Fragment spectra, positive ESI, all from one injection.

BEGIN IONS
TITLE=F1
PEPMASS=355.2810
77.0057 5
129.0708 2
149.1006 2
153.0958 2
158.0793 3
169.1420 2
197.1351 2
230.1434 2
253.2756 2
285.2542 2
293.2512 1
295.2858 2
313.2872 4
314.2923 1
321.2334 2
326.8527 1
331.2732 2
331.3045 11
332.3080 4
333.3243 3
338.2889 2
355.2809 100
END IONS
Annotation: Best ion formula, uncertain: C19H40NaO4+. Another ion of the same compound would help confirm this. Elutes at 6.7 min.

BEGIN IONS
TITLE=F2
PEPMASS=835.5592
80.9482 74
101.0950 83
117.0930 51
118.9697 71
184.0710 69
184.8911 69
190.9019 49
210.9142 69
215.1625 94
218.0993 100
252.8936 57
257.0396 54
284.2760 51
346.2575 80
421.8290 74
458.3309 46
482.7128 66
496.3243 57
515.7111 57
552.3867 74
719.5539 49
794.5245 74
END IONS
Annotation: Best ion formula, uncertain: C46H80N2O9P+. Elutes at 7.0 min.

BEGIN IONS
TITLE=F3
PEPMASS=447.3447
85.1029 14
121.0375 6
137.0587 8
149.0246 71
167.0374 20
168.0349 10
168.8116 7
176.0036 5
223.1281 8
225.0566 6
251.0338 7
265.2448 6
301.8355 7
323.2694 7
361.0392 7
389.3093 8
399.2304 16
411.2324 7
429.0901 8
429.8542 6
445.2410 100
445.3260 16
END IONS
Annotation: Best ion formula, uncertain: C28H47O4+. This scan alone may not settle the call. Some main peaks are unassigned, so the spectrum may be mixed. Elutes at 9.2 min.

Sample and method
Instrument: maXis
Study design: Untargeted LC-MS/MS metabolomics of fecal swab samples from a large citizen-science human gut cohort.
Run type: blank
Title: AmericanGut3K dataset
